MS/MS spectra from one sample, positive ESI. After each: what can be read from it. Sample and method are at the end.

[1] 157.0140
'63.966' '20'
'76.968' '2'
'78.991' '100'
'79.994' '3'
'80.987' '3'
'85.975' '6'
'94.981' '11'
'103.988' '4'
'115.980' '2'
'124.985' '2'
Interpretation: Likely inorganic or metal-containing ion. Eluted at 56 s.

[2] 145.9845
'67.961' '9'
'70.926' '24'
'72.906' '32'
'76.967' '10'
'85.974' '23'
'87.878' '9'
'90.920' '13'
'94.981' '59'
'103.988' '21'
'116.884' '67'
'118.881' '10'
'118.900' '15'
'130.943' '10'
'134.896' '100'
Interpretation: Likely inorganic or metal-containing ion. Eluted at 57 s.

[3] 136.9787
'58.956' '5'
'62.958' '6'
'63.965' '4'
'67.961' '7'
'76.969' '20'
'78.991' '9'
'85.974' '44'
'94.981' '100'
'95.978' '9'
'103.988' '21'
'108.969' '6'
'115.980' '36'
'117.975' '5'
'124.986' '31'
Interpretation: Likely inorganic or metal-containing ion. Eluted at 59 s.

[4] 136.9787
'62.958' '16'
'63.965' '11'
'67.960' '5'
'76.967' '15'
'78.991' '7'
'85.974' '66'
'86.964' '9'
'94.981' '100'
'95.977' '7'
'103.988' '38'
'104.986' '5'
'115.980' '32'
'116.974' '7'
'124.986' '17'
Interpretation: Likely inorganic or metal-containing ion. Eluted at 61 s.

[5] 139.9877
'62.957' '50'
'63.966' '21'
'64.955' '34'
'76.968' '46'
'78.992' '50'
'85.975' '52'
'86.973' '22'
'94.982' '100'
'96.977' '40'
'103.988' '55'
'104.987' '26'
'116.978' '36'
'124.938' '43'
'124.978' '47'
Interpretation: Likely inorganic or metal-containing ion. Eluted at 63 s.

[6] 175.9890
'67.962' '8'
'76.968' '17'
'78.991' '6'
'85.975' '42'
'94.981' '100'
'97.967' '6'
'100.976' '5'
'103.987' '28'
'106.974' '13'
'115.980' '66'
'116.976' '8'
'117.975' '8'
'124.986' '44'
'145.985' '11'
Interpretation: Likely inorganic or metal-containing ion. Eluted at 64 s.

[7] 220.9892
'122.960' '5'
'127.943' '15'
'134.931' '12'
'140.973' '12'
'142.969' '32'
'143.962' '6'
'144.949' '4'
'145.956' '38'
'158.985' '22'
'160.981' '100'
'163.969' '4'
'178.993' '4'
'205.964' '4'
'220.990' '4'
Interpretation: Likely inorganic or metal-containing ion. Eluted at 65 s.

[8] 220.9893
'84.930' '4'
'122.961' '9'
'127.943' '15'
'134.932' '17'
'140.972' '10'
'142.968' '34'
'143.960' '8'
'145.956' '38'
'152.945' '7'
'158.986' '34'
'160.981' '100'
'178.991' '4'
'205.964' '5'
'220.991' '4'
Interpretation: Likely inorganic or metal-containing ion. Eluted at 66 s.

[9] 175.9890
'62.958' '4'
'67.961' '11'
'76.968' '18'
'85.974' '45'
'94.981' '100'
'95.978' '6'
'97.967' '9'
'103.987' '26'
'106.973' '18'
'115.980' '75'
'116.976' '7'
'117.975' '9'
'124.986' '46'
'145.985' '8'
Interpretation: Likely inorganic or metal-containing ion. Eluted at 67 s.

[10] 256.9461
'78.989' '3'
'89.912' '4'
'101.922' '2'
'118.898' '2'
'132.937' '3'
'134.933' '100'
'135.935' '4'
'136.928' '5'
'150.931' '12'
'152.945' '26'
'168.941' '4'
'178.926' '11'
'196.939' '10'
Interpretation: Likely inorganic or metal-containing ion. Eluted at 68 s.

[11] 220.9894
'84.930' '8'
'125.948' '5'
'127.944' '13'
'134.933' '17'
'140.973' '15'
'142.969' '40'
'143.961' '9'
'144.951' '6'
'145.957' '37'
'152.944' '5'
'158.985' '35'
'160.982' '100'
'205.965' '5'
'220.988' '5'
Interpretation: Likely inorganic or metal-containing ion. Eluted at 69 s.

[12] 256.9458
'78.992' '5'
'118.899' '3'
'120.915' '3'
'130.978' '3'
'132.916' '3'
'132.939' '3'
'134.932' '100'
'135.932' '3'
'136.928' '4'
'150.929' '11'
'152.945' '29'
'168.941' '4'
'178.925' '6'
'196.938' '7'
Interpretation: Likely inorganic or metal-containing ion. Eluted at 70 s.

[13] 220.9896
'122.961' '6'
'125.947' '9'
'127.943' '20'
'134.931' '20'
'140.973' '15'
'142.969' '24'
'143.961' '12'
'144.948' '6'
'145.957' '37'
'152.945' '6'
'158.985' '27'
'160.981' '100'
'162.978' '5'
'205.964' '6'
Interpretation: Likely inorganic or metal-containing ion. Eluted at 71 s.

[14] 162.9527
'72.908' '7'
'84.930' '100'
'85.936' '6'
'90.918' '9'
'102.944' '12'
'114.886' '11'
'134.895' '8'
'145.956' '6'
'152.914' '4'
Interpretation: Likely inorganic or metal-containing ion. Eluted at 72 s.

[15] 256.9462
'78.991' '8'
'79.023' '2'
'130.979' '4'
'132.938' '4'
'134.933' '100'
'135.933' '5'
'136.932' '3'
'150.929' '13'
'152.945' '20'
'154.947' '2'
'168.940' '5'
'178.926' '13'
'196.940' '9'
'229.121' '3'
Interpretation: Likely inorganic or metal-containing ion. Eluted at 72 s.

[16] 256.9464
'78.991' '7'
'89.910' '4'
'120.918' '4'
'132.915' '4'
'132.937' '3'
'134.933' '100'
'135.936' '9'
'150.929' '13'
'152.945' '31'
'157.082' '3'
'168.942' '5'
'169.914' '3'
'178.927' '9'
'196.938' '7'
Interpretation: Likely inorganic or metal-containing ion. Eluted at 74 s.

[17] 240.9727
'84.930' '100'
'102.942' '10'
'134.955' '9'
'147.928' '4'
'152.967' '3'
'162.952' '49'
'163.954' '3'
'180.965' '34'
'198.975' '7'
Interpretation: Likely inorganic or metal-containing ion. Eluted at 75 s.

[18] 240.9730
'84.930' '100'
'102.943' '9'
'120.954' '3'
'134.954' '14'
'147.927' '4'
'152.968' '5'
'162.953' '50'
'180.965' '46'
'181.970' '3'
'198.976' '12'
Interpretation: Likely inorganic or metal-containing ion. Eluted at 77 s.

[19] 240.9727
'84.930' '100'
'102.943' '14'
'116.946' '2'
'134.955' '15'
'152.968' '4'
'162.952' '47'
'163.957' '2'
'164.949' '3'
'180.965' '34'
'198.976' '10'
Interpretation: Likely inorganic or metal-containing ion. Eluted at 78 s.

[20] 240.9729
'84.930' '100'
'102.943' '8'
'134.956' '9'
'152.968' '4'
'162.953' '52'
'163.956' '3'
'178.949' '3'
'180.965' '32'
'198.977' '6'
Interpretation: Likely inorganic or metal-containing ion. Eluted at 80 s.

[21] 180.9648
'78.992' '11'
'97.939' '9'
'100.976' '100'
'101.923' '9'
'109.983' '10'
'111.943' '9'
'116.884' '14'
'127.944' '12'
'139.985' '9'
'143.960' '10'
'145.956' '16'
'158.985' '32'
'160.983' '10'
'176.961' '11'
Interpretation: Likely inorganic or metal-containing ion. Eluted at 83 s.

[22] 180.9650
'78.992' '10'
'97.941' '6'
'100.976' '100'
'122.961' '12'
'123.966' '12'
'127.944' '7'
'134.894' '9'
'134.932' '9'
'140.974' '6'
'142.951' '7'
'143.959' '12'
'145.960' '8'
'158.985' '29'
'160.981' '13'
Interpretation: Likely inorganic or metal-containing ion. Eluted at 85 s.

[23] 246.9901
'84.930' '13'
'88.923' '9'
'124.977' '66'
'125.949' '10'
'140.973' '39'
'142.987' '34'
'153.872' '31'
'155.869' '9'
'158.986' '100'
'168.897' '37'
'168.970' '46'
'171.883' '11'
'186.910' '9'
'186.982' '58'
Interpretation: Likely inorganic or metal-containing ion. Eluted at 89 s.

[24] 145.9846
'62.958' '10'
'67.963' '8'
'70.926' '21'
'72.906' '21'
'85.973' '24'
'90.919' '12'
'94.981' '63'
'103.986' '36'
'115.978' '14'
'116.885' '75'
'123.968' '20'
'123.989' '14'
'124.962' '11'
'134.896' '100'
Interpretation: Likely inorganic or metal-containing ion. Eluted at 90 s.

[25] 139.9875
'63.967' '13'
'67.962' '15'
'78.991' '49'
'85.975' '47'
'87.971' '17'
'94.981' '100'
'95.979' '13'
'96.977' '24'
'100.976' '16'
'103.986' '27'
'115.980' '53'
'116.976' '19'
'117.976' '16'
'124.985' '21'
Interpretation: Likely inorganic or metal-containing ion. Eluted at 92 s.

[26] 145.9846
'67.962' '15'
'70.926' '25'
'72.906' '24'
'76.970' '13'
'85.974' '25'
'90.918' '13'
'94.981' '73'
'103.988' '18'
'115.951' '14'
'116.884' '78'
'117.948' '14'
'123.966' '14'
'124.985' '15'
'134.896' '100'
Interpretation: Likely inorganic or metal-containing ion. Eluted at 93 s.

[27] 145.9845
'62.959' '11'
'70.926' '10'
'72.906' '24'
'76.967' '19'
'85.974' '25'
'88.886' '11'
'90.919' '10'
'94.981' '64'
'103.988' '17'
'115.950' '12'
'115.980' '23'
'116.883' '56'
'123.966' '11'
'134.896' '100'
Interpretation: Likely inorganic or metal-containing ion. Eluted at 94 s.

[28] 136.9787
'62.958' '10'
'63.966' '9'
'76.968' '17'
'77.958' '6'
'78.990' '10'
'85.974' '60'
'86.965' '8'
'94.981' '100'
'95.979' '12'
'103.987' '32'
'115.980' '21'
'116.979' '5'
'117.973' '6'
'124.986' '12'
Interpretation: Likely inorganic or metal-containing ion. Eluted at 95 s.

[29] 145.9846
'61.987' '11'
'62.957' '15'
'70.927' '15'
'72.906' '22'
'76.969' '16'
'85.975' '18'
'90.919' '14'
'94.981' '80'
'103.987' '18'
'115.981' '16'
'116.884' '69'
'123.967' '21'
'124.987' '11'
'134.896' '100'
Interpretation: Likely inorganic or metal-containing ion. Eluted at 96 s.

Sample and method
Organism: Cyanobacteria
MS platform: maXis
Study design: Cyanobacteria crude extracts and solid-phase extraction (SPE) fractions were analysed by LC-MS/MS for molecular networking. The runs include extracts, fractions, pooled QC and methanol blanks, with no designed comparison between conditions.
Method: C18 reversed phase, ESI, maXis Q-TOF
Data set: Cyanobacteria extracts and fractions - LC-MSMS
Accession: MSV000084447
